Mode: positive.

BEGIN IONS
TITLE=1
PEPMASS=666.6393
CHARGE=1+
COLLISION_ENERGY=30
250.252 100 C17H32N+
238.252 30 C16H32N+
268.265 15
228.193 7
203.243 7
176.823 7
296.692 7
384.985 7
365.732 7
END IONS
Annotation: Likely the lipid Cer 42:1;O3 (C42H83NO4, [M+H]+). A better scan would help confirm this. Estimated probability 0.80. Elutes at 18.7 min.

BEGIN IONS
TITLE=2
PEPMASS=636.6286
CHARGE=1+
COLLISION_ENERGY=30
250.253 100 C17H32N+
636.630 86 C41H82NO3+ precursor
88.112 21 C5H14N+
618.613 14
202.773 13
END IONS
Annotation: Likely formula C41H81NO3 ([M+H]+, ion C41H82NO3+). Estimated probability 0.93. Elutes at 18.7 min.

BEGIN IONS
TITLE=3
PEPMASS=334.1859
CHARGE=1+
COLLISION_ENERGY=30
113.060 100 C6H9O2+
131.071 69 C6H11O3+
97.065 60 C6H9O+
130.011 51
179.981 47
END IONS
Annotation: Ion formula probably C15H28NO7+. A better scan would help confirm this. Estimated probability 0.89. Elutes at 18.7 min.

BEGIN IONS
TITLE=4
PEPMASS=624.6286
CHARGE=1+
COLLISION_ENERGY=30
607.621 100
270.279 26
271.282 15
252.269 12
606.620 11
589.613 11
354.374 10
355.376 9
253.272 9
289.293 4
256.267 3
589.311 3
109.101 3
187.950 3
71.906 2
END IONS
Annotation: Ion formula probably C40H82NO3+. A better scan would help confirm this. Elutes at 18.7 min.

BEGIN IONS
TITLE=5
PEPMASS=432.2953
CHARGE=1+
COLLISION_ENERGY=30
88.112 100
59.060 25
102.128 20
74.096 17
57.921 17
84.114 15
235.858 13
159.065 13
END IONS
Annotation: Ranked ion formulas (unconfirmed): C22H42NO7+ 0.67. The first would be C22H41NO7 as [M+H]+. If C22H42NO7+: assigned ions: 159.065 C7H11O4+, 102.128 C6H16N+, 88.112 C5H14N+, 74.096 C4H12N+. The spectrum may be mixed. Elutes at 18.7 min.

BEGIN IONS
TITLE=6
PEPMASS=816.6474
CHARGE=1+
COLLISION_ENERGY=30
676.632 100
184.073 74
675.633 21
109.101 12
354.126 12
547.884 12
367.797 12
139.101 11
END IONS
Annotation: Ion formula probably C46H91NO8P+. Elutes at 18.7 min.

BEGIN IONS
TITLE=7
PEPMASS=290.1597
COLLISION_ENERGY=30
169.086 100 C9H13O3+ (loss of C4H11NO3)
205.988 39
169.069 33
END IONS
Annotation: Ion formula probably C13H24NO6+. Estimated probability 0.87. Elutes at 18.7 min.

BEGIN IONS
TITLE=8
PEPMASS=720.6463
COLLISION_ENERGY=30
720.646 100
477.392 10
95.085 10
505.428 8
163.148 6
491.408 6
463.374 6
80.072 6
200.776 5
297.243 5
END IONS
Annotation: Ion formula C43H87NNaO5+; adduct and structure open. This ion alone may not settle the call. The spectrum may be mixed. Elutes at 18.7 min.

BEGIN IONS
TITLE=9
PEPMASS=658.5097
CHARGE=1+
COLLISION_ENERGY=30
133.086 100 C6H13O3+
89.060 90 C4H9O2+
88.112 26
177.112 23 C8H17O4+
250.254 16
567.117 15
549.361 15
END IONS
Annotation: Ion formula probably C33H72NO11+. Class: Organooxygen compounds. Estimated probability 0.63. Elutes at 18.7 min.

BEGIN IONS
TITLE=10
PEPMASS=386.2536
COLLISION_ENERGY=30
88.112 100 C5H14N+
102.128 17 C6H16N+
260.308 16
80.018 14
271.966 13
END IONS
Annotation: Ion formula probably C20H36NO6+. A better scan would help confirm this. Estimated probability 0.83. The spectrum may be mixed. Elutes at 18.7 min.

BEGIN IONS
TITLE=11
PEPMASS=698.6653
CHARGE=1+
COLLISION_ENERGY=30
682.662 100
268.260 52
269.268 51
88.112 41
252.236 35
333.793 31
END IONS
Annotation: Ion formula probably C43H88NO5+. A better scan would help confirm this. Much of the strong signal is not assigned to this ion. Elutes at 18.7 min.

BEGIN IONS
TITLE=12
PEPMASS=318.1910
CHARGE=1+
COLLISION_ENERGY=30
99.044 100 C5H7O2+
310.665 77
263.044 60
260.125 54
END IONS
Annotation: Likely formula C15H24O6 ([M+NH4]+, ion C15H28NO6+). A better scan would help confirm this. Estimated probability 0.87. Elutes at 18.7 min.

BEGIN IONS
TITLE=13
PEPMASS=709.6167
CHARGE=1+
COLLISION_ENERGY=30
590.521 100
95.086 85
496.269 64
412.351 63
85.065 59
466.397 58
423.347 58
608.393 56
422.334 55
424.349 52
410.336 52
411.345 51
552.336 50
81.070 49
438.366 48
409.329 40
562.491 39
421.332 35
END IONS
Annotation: Ion formula C43H82NO6+; adduct and structure open. The selected precursor is its M+1 isotope peak. Elutes at 18.7 min.

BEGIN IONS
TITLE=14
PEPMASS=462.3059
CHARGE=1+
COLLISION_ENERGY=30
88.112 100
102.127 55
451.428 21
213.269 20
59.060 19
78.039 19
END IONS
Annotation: By mass alone: 102.127 C6H16N+, 88.112 C5H14N+, 59.060 C2H7N2+. Elutes at 18.7 min.

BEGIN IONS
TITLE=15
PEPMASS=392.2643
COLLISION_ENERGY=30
149.023 100 C8H5O3+
150.027 39
71.085 18 C5H11+
88.112 13 C5H14N+
167.033 13 C8H7O4+
57.070 10 C4H9+
168.037 4
END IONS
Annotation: Ion formula probably C19H38NO7+. This ion alone may not settle the call. Estimated probability 0.82. The spectrum may be mixed. Elutes at 18.7 min.

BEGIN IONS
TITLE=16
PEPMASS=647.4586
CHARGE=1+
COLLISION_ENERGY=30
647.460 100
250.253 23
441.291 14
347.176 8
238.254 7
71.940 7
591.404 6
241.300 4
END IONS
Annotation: Likely formula C42H63O3P ([M+H]+, ion C42H64O3P+). Elutes at 18.7 min.

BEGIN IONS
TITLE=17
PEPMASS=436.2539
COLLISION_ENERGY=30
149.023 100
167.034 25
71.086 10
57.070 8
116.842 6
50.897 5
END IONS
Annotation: By mass alone: 71.086 C5H11+, 57.070 C4H9+. The spectrum may be mixed. Elutes at 18.7 min.

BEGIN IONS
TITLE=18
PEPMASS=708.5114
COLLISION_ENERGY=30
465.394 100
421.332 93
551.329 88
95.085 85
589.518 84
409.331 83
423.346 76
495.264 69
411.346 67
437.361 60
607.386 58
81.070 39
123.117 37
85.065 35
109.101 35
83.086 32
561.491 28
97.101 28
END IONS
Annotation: By mass alone: 123.117 C9H15+, 109.101 C8H13+, 97.101 C7H13+, 95.085 C7H11+, 85.065 C5H9O+, 83.086 C6H11+, 81.070 C6H9+. The spectrum may be mixed. Elutes at 18.7 min.

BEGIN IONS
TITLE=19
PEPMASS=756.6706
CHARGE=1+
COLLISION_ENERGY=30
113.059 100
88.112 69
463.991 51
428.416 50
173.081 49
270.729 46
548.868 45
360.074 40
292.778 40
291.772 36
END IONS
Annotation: Ion formula probably C45H90NO7+. A better scan would help confirm this. Much of the strong signal is not assigned to this ion. Elutes at 18.7 min.

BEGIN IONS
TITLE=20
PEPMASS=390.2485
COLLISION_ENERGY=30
149.023 100 C8H5O3+
88.112 24 C5H14N+
167.033 12 C8H7O4+
71.086 11 C5H11+
89.908 6
82.931 5
88.891 5
END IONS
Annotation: Ion formula probably C19H36NO7+. This ion alone may not settle the call. Estimated probability 0.69. Elutes at 18.7 min.

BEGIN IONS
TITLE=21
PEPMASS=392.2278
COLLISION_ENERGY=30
149.023 100 C8H5O3+
150.026 46
88.112 16 C5H14N+
71.085 15 C5H11+
167.034 11 C8H7O4+
57.070 8 C4H9+
168.037 4
72.089 4
139.873 2
51.021 2
112.023 2
63.894 2
END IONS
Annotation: Ion formula probably C18H34NO8+. This ion alone may not settle the call. Estimated probability 0.80. The spectrum may be mixed. Elutes at 18.7 min.

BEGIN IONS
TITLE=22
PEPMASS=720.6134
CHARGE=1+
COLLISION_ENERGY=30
88.112 100
80.876 68
109.101 66 C8H13+
END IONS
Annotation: Ion formula C44H82NO6+; adduct and structure open. Class: Glycerolipids. A better scan would help confirm this. Estimated probability 0.96. Elutes at 18.7 min.

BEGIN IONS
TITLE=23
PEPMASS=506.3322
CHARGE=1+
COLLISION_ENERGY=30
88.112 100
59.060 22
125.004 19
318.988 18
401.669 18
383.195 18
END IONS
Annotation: By mass alone: 88.112 C5H14N+, 59.060 C2H7N2+. The spectrum may be mixed. Elutes at 18.7 min.

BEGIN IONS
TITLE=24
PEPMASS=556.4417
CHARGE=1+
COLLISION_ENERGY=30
89.060 100 C4H9O2+
133.086 97 C6H13O3+
88.112 19
177.113 19
END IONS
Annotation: Likely Octaethylene glycol monododecyl ether, CCCCCCCCCCCCOCCOCCOCCOCCOCCOCCOCCOCCO or a close isomer (C28H58O9, [M+NH4]+). Estimated probability 0.76. Elutes at 18.7 min.
Candidates for C28H58O9 [M+NH4]+, with the chance of each: Octaethylene glycol monododecyl ether, CCCCCCCCCCCCOCCOCCOCCOCCOCCOCCOCCOCCO (0.76); something else (0.24)

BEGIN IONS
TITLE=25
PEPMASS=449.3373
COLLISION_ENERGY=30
59.060 100 C2H7N2+
88.112 52 C5H14N+
213.888 19
296.262 16
287.967 15
97.128 15
END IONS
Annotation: Ion formula probably C26H45N2O4+. A better scan would help confirm this. Estimated probability 0.83. The spectrum may be mixed. Elutes at 18.7 min.

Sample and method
Species: Caenorhabditis elegans
Mass spectrometer: Thermo Orbitrap ID-X Tribrid
This injection: time: day 1 adult; medium: NGM plates with OP50, 51 mM NaCl; genotype: osm-8(dr170) ptr-23(dr180) double mutant; method: positive mode lipidomics, C18; material: whole worms (day 1 adults); chromatography: Reversed phase; Thermo Accucore Vanquish C18+ UHPLC (100 x 2.1mm, 1.5um)
Dataset: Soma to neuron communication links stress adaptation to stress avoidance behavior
